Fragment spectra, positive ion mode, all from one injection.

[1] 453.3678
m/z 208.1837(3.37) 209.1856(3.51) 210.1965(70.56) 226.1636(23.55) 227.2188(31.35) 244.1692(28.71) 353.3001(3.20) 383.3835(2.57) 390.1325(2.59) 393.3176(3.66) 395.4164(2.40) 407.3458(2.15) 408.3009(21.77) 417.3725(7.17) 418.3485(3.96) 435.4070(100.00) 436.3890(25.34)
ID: Tentative composition C26H49N2O4+. A better scan would help confirm this. Much of the strong signal is not assigned to this ion. It comes off at 399 s.

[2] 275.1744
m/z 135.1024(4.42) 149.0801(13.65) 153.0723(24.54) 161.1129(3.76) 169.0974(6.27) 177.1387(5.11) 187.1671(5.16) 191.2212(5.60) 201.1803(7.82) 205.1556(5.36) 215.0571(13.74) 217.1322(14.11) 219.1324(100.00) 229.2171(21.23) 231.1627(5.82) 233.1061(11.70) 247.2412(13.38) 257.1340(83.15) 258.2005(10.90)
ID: Tentative composition C16H23N2O2+. This ion alone may not settle the call. It comes off at 374 s.

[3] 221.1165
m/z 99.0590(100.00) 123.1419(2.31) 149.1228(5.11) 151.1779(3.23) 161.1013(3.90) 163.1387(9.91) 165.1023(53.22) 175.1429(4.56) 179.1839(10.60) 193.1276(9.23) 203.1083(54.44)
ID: Composition C13H17O3+; not identified further. A better scan would help confirm this. Much of the strong signal is not assigned to this ion. It comes off at 368 s.

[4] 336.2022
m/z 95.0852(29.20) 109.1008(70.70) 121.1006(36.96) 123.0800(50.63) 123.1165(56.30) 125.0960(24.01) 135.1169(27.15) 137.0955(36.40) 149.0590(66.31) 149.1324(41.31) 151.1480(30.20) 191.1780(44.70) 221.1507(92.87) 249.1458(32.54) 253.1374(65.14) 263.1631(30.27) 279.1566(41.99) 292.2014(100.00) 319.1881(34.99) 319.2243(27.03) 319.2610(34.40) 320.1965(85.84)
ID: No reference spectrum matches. No formula scored well. Small ions: 137.0955 C9H13O+, 123.1165 C9H15+, 123.0800 C8H11O+, 121.1006 C9H13+, 109.1008 C8H13+. It comes off at 385 s.

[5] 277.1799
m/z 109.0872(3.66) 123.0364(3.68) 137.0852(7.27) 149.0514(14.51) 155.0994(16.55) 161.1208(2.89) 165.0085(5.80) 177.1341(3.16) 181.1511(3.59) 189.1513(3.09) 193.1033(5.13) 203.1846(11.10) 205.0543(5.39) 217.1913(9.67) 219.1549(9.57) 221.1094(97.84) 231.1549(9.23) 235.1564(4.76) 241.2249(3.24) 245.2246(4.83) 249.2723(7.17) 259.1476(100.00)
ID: Composition C17H25O3+; not identified further. A better scan would help confirm this. Much of the strong signal is not assigned to this ion. It comes off at 397 s.

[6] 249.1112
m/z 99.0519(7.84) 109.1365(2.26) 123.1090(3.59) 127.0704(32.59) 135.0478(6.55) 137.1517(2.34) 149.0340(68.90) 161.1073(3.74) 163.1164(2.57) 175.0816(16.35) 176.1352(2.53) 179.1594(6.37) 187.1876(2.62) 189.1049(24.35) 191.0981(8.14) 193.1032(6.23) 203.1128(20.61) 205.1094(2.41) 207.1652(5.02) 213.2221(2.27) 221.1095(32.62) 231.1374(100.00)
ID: Composition C14H17O4+; not identified further. A better scan would help confirm this. Much of the strong signal is not assigned to this ion. It comes off at 380 s.

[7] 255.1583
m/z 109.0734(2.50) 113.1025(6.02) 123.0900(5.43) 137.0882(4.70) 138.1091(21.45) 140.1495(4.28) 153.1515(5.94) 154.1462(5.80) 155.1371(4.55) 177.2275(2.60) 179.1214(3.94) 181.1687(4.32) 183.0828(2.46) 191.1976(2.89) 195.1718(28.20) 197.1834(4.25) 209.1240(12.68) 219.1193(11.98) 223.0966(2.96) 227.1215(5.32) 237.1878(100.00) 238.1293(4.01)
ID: Tentative composition C14H23O4+. This ion alone may not settle the call. Much of the strong signal is not assigned to this ion. It comes off at 368 s.

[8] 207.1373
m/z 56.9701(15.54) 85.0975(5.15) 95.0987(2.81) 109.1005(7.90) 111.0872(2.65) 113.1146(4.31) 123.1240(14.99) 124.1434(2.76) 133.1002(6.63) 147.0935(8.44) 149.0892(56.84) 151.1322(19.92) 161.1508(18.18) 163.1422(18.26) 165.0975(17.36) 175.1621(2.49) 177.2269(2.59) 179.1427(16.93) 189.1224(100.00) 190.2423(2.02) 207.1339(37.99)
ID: Peaks explained: 179.1427 C12H19O+, 109.1005 C8H13+. Tentative composition C13H19O2+. Much of the strong signal is not assigned to this ion. It comes off at 389 s.

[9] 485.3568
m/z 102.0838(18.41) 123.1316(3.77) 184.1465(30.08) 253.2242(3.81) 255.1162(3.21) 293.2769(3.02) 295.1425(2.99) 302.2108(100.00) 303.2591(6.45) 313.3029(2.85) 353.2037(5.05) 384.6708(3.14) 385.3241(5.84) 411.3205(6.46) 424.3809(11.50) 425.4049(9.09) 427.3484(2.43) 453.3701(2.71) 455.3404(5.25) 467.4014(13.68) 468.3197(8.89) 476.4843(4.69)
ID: Composition C26H49N2O6+; not identified further. A better scan would help confirm this. It comes off at 379 s.

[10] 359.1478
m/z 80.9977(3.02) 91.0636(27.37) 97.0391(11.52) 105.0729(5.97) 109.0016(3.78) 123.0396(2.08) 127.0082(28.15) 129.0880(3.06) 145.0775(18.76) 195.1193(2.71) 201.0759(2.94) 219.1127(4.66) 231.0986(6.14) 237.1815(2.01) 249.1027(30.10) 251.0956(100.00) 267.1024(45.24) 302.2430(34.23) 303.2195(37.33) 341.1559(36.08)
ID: Composition C20H23O6+; not identified further. A better scan would help confirm this. Much of the strong signal is not assigned to this ion. It comes off at 373 s.

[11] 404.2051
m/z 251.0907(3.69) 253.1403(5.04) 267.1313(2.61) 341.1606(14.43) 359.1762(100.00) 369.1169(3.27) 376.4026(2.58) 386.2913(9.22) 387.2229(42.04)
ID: Composition C22H30NO6+; not identified further. A better scan would help confirm this. It comes off at 367 s.

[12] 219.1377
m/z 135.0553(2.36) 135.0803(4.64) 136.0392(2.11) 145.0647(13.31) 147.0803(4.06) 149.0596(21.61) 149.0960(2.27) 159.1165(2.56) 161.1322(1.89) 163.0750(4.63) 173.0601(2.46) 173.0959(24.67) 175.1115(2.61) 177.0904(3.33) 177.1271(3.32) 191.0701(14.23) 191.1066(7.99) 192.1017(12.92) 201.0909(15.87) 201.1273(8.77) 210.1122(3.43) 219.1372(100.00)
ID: Fragments: 201.1273 C14H17O+, 191.1066 C12H15O2+, 173.0959 C12H13O+, 149.0596 C9H9O2+, 145.0647 C10H9O+, 135.0803 C9H11O+. Likely formula C14H18O2 ([M+H]+, ion C14H19O2+). Estimated probability 0.88. It comes off at 370 s.

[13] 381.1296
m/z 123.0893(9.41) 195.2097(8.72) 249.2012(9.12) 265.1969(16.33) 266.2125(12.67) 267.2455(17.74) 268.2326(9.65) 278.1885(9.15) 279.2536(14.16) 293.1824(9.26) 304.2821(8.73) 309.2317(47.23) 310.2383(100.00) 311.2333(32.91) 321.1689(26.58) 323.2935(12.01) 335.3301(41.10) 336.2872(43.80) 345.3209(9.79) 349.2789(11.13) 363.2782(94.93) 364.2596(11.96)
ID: Tentative composition C20H22NaO6+. A better scan would help confirm this. It comes off at 386 s.

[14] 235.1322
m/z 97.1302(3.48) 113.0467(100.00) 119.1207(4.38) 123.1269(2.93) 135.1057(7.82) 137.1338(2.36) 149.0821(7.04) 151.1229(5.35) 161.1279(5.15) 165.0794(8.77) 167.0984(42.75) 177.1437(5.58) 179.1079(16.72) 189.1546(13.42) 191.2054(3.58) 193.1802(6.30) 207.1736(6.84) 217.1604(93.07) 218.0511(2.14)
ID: Composition C14H19O3+; not identified further. A better scan would help confirm this. Much of the strong signal is not assigned to this ion. It comes off at 396 s.

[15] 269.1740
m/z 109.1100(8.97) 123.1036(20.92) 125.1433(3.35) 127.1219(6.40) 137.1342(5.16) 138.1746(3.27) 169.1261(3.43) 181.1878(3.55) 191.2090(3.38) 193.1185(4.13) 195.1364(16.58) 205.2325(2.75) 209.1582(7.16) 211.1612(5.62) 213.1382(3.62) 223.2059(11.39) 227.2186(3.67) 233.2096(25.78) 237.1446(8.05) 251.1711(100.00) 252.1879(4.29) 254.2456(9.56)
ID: Composition C15H25O4+; not identified further. A better scan would help confirm this. Much of the strong signal is not assigned to this ion. It comes off at 382 s.

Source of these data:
Organism: Homo sapiens
Mass spectrometer: LTQ Orbitrap Velos
Preparation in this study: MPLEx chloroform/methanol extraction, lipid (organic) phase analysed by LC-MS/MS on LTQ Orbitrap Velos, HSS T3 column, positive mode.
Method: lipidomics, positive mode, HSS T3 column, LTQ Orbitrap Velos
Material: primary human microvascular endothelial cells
Time: 0 h
Extract: MPLEx chloroform phase (lipids)
Treatment: icMERS-CoV infection
Title: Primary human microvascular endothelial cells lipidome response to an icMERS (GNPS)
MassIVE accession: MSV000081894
